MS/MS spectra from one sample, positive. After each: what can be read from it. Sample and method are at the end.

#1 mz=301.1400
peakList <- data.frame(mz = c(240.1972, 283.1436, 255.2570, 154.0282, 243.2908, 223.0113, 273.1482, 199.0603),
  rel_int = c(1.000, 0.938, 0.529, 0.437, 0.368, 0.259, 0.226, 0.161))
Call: Tentative composition C16H22NaO4+. This scan alone may not settle the call. Retention 1840 s.

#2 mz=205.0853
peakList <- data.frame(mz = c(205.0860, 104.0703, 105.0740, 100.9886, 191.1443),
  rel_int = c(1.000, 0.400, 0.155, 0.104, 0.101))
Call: Tentative composition C12H13O3+. This scan alone may not settle the call. Retention 1844 s.

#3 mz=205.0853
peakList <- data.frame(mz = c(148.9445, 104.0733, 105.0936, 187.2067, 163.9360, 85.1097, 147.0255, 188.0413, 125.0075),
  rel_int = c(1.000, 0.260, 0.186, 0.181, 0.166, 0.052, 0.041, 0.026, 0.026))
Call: Tentative composition C12H13O3+. This scan alone may not settle the call. Much of the strong signal is not assigned to this ion. Retention 1845 s.

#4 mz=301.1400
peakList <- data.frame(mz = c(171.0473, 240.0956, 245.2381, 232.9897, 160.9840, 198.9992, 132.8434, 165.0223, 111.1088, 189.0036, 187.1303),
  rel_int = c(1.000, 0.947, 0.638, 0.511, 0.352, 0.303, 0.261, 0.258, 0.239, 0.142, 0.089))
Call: Tentative composition C16H22NaO4+. This scan alone may not settle the call. Retention 1849 s.

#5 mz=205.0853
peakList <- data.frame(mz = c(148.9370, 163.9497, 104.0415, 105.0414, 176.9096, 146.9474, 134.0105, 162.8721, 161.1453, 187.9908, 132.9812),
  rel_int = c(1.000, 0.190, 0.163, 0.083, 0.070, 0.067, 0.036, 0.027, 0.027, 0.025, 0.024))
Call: Tentative composition C12H13O3+. This scan alone may not settle the call. Much of the strong signal is not assigned to this ion. Retention 1854 s.

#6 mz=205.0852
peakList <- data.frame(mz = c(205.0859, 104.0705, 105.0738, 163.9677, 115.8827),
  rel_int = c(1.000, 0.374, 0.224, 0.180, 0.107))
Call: Tentative composition C12H13O3+. This scan alone may not settle the call. Retention 1863 s.

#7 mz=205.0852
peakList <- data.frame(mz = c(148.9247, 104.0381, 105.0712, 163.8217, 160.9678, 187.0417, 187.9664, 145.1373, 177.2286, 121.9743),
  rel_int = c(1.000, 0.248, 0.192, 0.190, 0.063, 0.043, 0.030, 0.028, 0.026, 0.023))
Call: Tentative composition C12H13O3+. This scan alone may not settle the call. Much of the strong signal is not assigned to this ion. Retention 1864 s.

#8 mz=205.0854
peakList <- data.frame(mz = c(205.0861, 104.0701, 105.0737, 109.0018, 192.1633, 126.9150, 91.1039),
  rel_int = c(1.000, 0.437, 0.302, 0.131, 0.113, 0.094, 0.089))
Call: Tentative composition C12H13O3+. This scan alone may not settle the call. Retention 1872 s.

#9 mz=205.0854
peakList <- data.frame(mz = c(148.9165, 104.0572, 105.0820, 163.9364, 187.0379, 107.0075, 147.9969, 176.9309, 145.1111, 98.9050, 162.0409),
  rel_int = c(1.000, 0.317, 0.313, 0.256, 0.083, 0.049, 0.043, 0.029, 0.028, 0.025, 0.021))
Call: Tentative composition C12H13O3+. This scan alone may not settle the call. Much of the strong signal is not assigned to this ion. Retention 1873 s.

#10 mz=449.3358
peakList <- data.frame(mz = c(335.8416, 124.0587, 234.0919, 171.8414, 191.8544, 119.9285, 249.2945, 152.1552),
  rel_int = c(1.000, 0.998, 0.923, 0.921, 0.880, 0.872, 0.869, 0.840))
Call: Tentative composition C26H45N2O4+. This scan alone may not settle the call. Retention 1874 s.

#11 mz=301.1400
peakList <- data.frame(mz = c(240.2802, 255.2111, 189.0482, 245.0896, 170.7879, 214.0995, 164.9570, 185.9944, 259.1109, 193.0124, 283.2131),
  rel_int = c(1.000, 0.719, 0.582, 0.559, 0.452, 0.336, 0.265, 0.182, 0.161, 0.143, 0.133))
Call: Tentative composition C16H22NaO4+. This scan alone may not settle the call. Retention 1877 s.

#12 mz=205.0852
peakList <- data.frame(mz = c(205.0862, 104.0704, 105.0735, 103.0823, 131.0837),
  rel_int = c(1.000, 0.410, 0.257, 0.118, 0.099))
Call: Tentative composition C12H13O3+. This scan alone may not settle the call. Retention 1881 s.

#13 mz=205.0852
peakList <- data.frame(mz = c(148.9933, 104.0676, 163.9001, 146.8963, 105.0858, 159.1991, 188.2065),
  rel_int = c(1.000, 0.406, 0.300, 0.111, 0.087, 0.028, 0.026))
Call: Tentative composition C12H13O3+. This scan alone may not settle the call. Much of the strong signal is not assigned to this ion. Retention 1882 s.

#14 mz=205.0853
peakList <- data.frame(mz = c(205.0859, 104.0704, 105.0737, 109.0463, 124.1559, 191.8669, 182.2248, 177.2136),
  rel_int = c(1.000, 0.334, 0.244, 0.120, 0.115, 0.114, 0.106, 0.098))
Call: Tentative composition C12H13O3+. This scan alone may not settle the call. Retention 1890 s.

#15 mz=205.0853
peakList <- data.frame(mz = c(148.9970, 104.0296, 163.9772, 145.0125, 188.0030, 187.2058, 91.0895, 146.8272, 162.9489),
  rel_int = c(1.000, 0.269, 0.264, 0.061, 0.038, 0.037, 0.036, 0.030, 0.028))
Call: Tentative composition C12H13O3+. This scan alone may not settle the call. Much of the strong signal is not assigned to this ion. Retention 1891 s.

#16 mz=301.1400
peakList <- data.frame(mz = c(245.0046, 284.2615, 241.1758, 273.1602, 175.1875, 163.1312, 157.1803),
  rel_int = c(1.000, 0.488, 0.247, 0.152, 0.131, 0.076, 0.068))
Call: Tentative composition C16H22NaO4+. This scan alone may not settle the call. Retention 1895 s.

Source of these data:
MS platform: LTQ Velos ETD
Sample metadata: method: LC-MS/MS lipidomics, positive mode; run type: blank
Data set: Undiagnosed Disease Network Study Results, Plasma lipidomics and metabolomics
